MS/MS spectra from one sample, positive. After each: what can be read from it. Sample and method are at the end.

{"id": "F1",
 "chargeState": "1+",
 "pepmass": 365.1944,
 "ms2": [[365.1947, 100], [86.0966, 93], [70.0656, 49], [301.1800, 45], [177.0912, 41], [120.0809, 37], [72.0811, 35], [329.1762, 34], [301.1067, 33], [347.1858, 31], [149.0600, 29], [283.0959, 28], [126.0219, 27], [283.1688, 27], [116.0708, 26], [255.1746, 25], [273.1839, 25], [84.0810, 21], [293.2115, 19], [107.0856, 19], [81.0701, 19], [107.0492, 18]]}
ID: Neutral losses: H2O to 347.1858, CH2O2 + H2O to 301.1800. Fragments with one fitting formula: 120.0809 C8H10N+, 116.0708 C5H10NO2+, 107.0856 C8H11+, 86.0966 C5H12N+, 84.0810 C5H10N+, 81.0701 C6H9+, 72.0811 C4H10N+, 70.0656 C4H8N+. tR 155 s.

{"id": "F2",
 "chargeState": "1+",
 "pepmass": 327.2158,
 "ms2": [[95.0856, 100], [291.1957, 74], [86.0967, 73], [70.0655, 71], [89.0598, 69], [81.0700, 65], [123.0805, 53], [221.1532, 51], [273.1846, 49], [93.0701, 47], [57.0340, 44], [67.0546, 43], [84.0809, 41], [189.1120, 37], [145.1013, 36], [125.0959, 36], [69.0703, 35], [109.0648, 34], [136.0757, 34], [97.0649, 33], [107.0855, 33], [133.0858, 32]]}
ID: Neutral losses: 2 H2O to 291.1957, 3 H2O to 273.1846. Fragments with one fitting formula: 145.1013 C11H13+, 107.0855 C8H11+, 95.0856 C7H11+, 93.0701 C7H9+, 89.0598 C4H9O2+, 86.0967 C5H12N+, 84.0809 C5H10N+, 81.0700 C6H9+, 70.0655 C4H8N+, 69.0703 C5H9+, 67.0546 C5H7+, 57.0340 C3H5O+. tR 155 s.

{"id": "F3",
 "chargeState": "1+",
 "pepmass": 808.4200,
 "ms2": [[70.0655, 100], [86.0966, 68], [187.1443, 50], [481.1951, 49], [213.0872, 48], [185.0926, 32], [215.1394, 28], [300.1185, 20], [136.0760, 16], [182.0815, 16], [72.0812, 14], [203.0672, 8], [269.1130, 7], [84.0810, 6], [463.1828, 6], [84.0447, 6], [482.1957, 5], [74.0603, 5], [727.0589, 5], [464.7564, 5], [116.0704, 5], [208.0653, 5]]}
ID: Fragments with one fitting formula: 86.0966 C5H12N+, 84.0810 C5H10N+, 84.0447 C4H6NO+, 74.0603 C3H8NO+, 72.0812 C4H10N+, 70.0655 C4H8N+. tR 156 s.

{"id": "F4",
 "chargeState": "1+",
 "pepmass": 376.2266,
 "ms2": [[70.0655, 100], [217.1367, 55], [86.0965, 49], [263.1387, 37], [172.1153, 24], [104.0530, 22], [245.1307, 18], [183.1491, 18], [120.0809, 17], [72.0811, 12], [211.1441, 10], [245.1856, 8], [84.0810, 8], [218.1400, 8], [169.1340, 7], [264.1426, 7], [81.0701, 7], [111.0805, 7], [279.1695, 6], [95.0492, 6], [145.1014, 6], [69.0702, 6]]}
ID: Tentative composition C17H34N3O4S+. This scan alone may not settle the call. (p = 0.66). tR 156 s.
Fragment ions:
  m/z 279.1695 C15H23N2O3+
  m/z 245.1856 C12H25N2O3+
  m/z 245.1307 C11H21N2O2S+
  m/z 217.1367 C10H21N2OS+
  m/z 211.1441 C11H19N2O2+
  m/z 183.1491 C10H19N2O+
  m/z 172.1153 C9H18NS+
  m/z 169.1340 C9H17N2O+
  m/z 145.1014 C11H13+
  m/z 120.0809 C8H10N+
  m/z 111.0805 C7H11O+
  m/z 104.0530 C4H10NS+
  m/z 95.0492 C6H7O+
  m/z 86.0965 C5H12N+
  m/z 84.0810 C5H10N+
  m/z 81.0701 C6H9+
  m/z 72.0811 C4H10N+
  m/z 70.0655 C4H8N+
  m/z 69.0702 C5H9+

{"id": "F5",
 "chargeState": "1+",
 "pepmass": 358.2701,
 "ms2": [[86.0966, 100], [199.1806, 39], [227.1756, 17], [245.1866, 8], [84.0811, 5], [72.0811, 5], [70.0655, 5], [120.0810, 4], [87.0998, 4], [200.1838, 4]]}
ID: Ion C18H36N3O4+, likely [M+H]+ of C18H35N3O4; structure open. (p = 0.98). tR 157 s.
Fragment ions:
  m/z 245.1866 C12H25N2O3+
  m/z 227.1756 C12H23N2O2+
  m/z 199.1806 C11H23N2O+
  m/z 120.0810 C8H10N+
  m/z 86.0966 C5H12N+
  m/z 84.0811 C5H10N+
  m/z 72.0811 C4H10N+
  m/z 70.0655 C4H8N+
Chance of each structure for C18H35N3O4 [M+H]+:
  Leu-leu-leu, CC(C)CC(N)C(=O)NC(CC(C)C)C(=O)NC(CC(C)C)C(=O)O 0.15
  Ile-Ile-Ile, CCC(C)C(N)C(=O)NC(C(=O)NC(C(=O)O)C(C)CC)C(C)CC 0.04
  none of these 0.81

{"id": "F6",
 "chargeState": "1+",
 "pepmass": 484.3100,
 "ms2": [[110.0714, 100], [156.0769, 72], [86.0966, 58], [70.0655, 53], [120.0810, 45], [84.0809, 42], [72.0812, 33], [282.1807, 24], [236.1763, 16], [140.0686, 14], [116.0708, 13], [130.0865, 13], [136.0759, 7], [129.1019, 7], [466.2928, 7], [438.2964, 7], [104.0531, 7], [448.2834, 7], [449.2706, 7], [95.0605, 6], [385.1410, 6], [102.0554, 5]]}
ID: Fragments with one fitting formula: 120.0810 C8H10N+, 116.0708 C5H10NO2+, 102.0554 C4H8NO2+, 95.0605 C5H7N2+, 86.0966 C5H12N+, 84.0809 C5H10N+, 72.0812 C4H10N+, 70.0655 C4H8N+. tR 158 s.

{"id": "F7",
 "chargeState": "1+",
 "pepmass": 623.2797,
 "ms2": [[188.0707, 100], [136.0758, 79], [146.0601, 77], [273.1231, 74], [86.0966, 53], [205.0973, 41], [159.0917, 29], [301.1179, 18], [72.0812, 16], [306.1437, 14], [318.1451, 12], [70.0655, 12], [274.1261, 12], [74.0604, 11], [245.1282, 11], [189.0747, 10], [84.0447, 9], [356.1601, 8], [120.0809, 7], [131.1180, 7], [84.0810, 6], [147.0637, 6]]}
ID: Tentative composition C31H39N6O8+. (p = 0.76). tR 158 s.
Fragment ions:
  m/z 356.1601 C19H22N3O4+
  m/z 318.1451 C16H20N3O4+
  m/z 273.1231 C15H17N2O3+
  m/z 245.1282 C14H17N2O2+
  m/z 205.0973 C11H13N2O2+
  m/z 188.0707 C11H10NO2+
  m/z 159.0917 C10H11N2+
  m/z 146.0601 C9H8NO+
  m/z 136.0758 C8H10NO+
  m/z 131.1180 C6H15N2O+
  m/z 120.0809 C8H10N+
  m/z 86.0966 C5H12N+
  m/z 84.0810 C5H10N+
  m/z 84.0447 C4H6NO+
  m/z 74.0604 C3H8NO+
  m/z 72.0812 C4H10N+
  m/z 70.0655 C4H8N+

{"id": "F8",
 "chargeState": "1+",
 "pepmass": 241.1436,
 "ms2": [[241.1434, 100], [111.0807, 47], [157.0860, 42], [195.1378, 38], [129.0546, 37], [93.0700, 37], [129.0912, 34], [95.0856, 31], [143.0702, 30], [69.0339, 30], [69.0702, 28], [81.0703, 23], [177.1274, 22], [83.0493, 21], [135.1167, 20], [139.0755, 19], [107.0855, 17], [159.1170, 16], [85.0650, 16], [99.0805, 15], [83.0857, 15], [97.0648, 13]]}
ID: Neutral losses: CH2O2 to 195.1378, CH2O2 + H2O to 177.1274, C6H10O4 to 95.0856. Fragments with one fitting formula: 135.1167 C10H15+, 107.0855 C8H11+, 95.0856 C7H11+, 93.0700 C7H9+, 83.0857 C6H11+, 81.0703 C6H9+, 69.0702 C5H9+. tR 158 s.

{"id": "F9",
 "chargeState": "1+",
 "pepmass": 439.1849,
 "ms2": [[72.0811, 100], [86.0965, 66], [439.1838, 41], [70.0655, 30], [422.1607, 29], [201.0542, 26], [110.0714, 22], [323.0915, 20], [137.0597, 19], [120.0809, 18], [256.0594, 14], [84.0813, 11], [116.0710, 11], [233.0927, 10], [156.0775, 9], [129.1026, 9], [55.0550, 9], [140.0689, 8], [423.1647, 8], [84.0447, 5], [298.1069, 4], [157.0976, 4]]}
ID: Tentative composition C24H27N2O6+. This scan alone may not settle the call. (p = 0.72). tR 159 s.
Fragment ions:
  m/z 439.1838 C24H27N2O6+ precursor
  m/z 422.1607 C24H24NO6+
  m/z 323.0915 C19H15O5+
  m/z 298.1069 C17H16NO4+
  m/z 256.0594 C14H10NO4+
  m/z 233.0927 C12H13N2O3+
  m/z 201.0542 C12H9O3+
  m/z 157.0976 C7H13N2O2+
  m/z 137.0597 C8H9O2+
  m/z 129.1026 C6H13N2O+
  m/z 120.0809 C8H10N+
  m/z 116.0710 C5H10NO2+
  m/z 86.0965 C5H12N+
  m/z 84.0813 C5H10N+
  m/z 84.0447 C4H6NO+
  m/z 72.0811 C4H10N+
  m/z 70.0655 C4H8N+
  m/z 55.0550 C4H7+

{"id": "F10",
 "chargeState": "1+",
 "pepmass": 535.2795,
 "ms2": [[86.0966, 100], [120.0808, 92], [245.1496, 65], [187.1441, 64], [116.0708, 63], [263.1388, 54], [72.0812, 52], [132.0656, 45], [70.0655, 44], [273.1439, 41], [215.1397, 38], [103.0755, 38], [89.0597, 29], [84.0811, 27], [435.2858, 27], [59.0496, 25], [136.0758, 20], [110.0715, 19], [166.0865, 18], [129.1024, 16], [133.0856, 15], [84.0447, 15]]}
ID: Ion C26H39N4O8+, likely [M+H]+ of C26H38N4O8; structure open. (p = 0.89). tR 159 s.
Fragment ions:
  m/z 435.2858 C24H39N2O5+
  m/z 273.1439 C12H21N2O5+
  m/z 263.1388 C14H19N2O3+
  m/z 245.1496 C11H21N2O4+
  m/z 215.1397 C10H19N2O3+
  m/z 187.1441 C9H19N2O2+
  m/z 166.0865 C9H12NO2+
  m/z 136.0758 C8H10NO+
  m/z 133.0856 C6H13O3+
  m/z 132.0656 C5H10NO3+
  m/z 129.1024 C6H13N2O+
  m/z 120.0808 C8H10N+
  m/z 116.0708 C5H10NO2+
  m/z 110.0715 C5H8N3+
  m/z 103.0755 C5H11O2+
  m/z 89.0597 C4H9O2+
  m/z 86.0966 C5H12N+
  m/z 84.0811 C5H10N+
  m/z 84.0447 C4H6NO+
  m/z 72.0812 C4H10N+
  m/z 70.0655 C4H8N+
  m/z 59.0496 C3H7O+

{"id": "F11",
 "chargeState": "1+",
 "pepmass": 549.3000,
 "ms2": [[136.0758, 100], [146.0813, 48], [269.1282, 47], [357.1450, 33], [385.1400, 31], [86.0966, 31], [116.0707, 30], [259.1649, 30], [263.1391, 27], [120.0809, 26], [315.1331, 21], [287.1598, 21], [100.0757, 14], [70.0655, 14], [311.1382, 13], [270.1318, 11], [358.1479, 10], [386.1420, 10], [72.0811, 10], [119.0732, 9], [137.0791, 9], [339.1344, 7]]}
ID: Fragments with one fitting formula: 146.0813 C6H12NO3+, 120.0809 C8H10N+, 116.0707 C5H10NO2+, 86.0966 C5H12N+, 72.0811 C4H10N+, 70.0655 C4H8N+. Tentative formulas, best first: C29H45N2O6S+ (97% of fragment height). tR 159 s.

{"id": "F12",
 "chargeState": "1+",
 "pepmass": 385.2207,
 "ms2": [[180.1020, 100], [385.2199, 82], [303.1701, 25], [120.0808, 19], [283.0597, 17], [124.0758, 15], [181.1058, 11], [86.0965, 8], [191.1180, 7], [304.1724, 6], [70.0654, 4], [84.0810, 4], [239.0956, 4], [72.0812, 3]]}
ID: Fragments with one fitting formula: 120.0808 C8H10N+, 86.0965 C5H12N+. tR 160 s.

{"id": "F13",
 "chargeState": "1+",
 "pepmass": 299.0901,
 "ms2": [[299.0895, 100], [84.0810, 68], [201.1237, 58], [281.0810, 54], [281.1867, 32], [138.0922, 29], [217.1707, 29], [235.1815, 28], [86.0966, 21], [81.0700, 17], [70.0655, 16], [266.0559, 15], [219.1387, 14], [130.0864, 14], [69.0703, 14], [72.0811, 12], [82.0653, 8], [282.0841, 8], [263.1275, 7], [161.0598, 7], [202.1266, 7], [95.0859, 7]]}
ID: Neutral losses: H2O to 281.0810. Fragments with one fitting formula: 138.0922 C8H12NO+, 95.0859 C7H11+, 86.0966 C5H12N+, 84.0810 C5H10N+, 82.0653 C5H8N+, 81.0700 C6H9+, 72.0811 C4H10N+, 70.0655 C4H8N+, 69.0703 C5H9+. Tentative formulas, best first: C9H19N2O7S+ (66% of fragment height). tR 160 s.

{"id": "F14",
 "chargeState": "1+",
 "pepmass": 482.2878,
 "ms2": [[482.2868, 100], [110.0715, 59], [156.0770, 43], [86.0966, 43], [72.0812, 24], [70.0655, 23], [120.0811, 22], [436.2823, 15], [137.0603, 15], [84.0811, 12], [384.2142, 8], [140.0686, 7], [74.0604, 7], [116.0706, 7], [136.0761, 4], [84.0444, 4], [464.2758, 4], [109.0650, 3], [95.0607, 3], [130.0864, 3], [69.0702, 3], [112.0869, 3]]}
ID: Tentative composition C24H40N3O7+. The call may need more than this one scan. (p = 0.69). tR 160 s.
Fragment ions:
  m/z 482.2868 C24H40N3O7+ precursor
  m/z 464.2758 C24H38N3O6+
  m/z 436.2823 C23H38N3O5+
  m/z 156.0770 C6H10N3O2+
  m/z 137.0603 C8H9O2+
  m/z 136.0761 C8H10NO+
  m/z 130.0864 C6H12NO2+
  m/z 120.0811 C8H10N+
  m/z 116.0706 C5H10NO2+
  m/z 112.0869 C5H10N3+
  m/z 110.0715 C5H8N3+
  m/z 109.0650 C7H9O+
  m/z 95.0607 C5H7N2+
  m/z 86.0966 C5H12N+
  m/z 84.0811 C5H10N+
  m/z 84.0444 C4H6NO+
  m/z 74.0604 C3H8NO+
  m/z 72.0812 C4H10N+
  m/z 70.0655 C4H8N+
  m/z 69.0702 C5H9+

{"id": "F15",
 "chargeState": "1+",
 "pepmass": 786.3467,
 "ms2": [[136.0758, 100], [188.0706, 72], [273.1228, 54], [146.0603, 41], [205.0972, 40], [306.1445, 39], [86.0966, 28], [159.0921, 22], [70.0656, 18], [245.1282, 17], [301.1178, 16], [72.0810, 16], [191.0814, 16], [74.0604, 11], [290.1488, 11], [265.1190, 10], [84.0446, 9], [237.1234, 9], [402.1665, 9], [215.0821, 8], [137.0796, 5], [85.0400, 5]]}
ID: Fragments with one fitting formula: 86.0966 C5H12N+, 85.0400 C3H5N2O+, 84.0446 C4H6NO+, 74.0604 C3H8NO+, 72.0810 C4H10N+, 70.0656 C4H8N+. tR 160 s.

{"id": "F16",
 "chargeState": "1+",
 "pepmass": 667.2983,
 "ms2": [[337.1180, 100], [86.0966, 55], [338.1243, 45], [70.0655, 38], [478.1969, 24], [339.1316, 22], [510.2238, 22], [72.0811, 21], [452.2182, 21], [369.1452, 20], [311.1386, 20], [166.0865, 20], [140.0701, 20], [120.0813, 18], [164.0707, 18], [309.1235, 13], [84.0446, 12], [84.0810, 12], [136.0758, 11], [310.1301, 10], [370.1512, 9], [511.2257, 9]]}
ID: Tentative composition C34H43N4O10+. This scan alone may not settle the call. (p = 0.71). tR 161 s.
Fragment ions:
  m/z 478.1969 C26H28N3O6+
  m/z 452.2182 C25H30N3O5+
  m/z 369.1452 C20H21N2O5+
  m/z 337.1180 C19H17N2O4+
  m/z 311.1386 C18H19N2O3+
  m/z 310.1301 C15H20NO6+
  m/z 309.1235 C18H17N2O3+
  m/z 166.0865 C9H12NO2+
  m/z 164.0707 C9H10NO2+
  m/z 140.0701 C7H10NO2+
  m/z 136.0758 C8H10NO+
  m/z 120.0813 C8H10N+
  m/z 86.0966 C5H12N+
  m/z 84.0810 C5H10N+
  m/z 84.0446 C4H6NO+
  m/z 72.0811 C4H10N+
  m/z 70.0655 C4H8N+

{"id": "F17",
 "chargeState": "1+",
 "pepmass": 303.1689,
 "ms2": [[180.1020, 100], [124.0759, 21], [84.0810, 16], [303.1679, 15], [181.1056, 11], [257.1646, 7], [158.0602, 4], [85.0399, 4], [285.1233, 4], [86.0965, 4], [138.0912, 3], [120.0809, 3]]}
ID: Tentative composition C17H23N2O3+. (p = 0.53). tR 161 s.
Fragment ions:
  m/z 303.1679 C17H23N2O3+ precursor
  m/z 257.1646 C16H21N2O+
  m/z 180.1020 C10H14NO2+
  m/z 158.0602 C10H8NO+
  m/z 124.0759 C7H10NO+
  m/z 84.0810 C5H10N+

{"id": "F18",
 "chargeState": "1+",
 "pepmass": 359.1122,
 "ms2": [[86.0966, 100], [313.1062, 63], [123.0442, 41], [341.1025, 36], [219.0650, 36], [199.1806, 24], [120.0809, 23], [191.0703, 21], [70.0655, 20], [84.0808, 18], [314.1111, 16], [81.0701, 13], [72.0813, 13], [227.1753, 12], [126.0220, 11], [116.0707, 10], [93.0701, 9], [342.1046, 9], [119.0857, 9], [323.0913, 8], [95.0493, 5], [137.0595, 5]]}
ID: Neutral losses: H2O to 341.1025, CH2O2 to 313.1062. Fragments with one fitting formula: 120.0809 C8H10N+, 119.0857 C9H11+, 116.0707 C5H10NO2+, 93.0701 C7H9+, 86.0966 C5H12N+, 84.0808 C5H10N+, 81.0701 C6H9+, 72.0813 C4H10N+, 70.0655 C4H8N+. tR 162 s.

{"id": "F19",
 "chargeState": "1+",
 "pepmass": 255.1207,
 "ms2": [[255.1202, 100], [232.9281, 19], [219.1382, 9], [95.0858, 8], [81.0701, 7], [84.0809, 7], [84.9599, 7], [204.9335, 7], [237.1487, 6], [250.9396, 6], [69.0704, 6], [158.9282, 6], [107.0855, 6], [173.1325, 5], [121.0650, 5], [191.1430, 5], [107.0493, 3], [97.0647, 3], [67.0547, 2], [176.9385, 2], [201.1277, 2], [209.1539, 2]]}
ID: Fragments with one fitting formula: 107.0855 C8H11+, 95.0858 C7H11+, 84.0809 C5H10N+, 81.0701 C6H9+, 69.0704 C5H9+, 67.0547 C5H7+. tR 162 s.

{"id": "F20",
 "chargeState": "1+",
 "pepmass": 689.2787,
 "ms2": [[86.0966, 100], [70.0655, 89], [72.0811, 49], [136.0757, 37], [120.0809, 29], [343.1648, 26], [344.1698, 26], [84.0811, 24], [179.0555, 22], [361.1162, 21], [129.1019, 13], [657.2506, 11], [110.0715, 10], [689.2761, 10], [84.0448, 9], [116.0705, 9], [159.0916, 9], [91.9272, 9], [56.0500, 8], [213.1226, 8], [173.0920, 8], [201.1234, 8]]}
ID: Tentative composition C34H42N4NaO10+. (p = 0.52). tR 162 s.
Fragment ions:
  m/z 689.2761 C34H42N4NaO10+ precursor
  m/z 657.2506 C33H38N4NaO9+
  m/z 201.1234 C9H17N2O3+
  m/z 173.0920 C7H13N2O3+
  m/z 159.0916 C10H11N2+
  m/z 136.0757 C8H10NO+
  m/z 129.1019 C6H13N2O+
  m/z 120.0809 C8H10N+
  m/z 116.0705 C5H10NO2+
  m/z 110.0715 C5H8N3+
  m/z 86.0966 C5H12N+
  m/z 84.0811 C5H10N+
  m/z 84.0448 C4H6NO+
  m/z 72.0811 C4H10N+
  m/z 70.0655 C4H8N+
  m/z 56.0500 C3H6N+

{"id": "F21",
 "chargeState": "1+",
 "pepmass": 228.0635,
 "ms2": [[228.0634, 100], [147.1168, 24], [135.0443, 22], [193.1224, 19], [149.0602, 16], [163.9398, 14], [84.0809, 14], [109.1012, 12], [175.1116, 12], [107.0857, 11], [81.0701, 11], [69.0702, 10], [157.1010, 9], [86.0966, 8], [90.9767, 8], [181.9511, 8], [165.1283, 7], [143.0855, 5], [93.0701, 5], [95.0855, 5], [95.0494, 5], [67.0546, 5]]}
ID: Ion formula C11H11NNaO3+; adduct and structure open. This ion alone may not settle the call. tR 163 s.

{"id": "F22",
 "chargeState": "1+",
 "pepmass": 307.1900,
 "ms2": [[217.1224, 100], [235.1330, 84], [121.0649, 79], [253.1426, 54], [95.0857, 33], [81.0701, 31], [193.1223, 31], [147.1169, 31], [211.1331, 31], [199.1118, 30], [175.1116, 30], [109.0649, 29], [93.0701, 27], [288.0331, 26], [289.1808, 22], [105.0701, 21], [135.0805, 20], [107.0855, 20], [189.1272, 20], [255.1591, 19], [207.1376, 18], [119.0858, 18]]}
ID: Neutral losses: H2O to 289.1808. Fragments with one fitting formula: 147.1169 C11H15+, 119.0858 C9H11+, 107.0855 C8H11+, 105.0701 C8H9+, 95.0857 C7H11+, 93.0701 C7H9+, 81.0701 C6H9+. tR 163 s.

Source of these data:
Species: Mus musculus
Mass spectrometer: Q Exactive
Preparation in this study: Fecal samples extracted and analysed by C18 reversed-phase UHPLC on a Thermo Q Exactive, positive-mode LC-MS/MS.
Time: day 2 of sleep disruption
Strain: C57BL/6N
Medium: regular chow diet
Material: feces
Method: C18 RP UHPLC, Q Exactive, positive mode
Treatment: sleep disruption
Latitude and longitude as deposited: 42.06 N, 87.67 W
Dataset: ONR MouseStudy
Tags: Sleep Disruption
Accession: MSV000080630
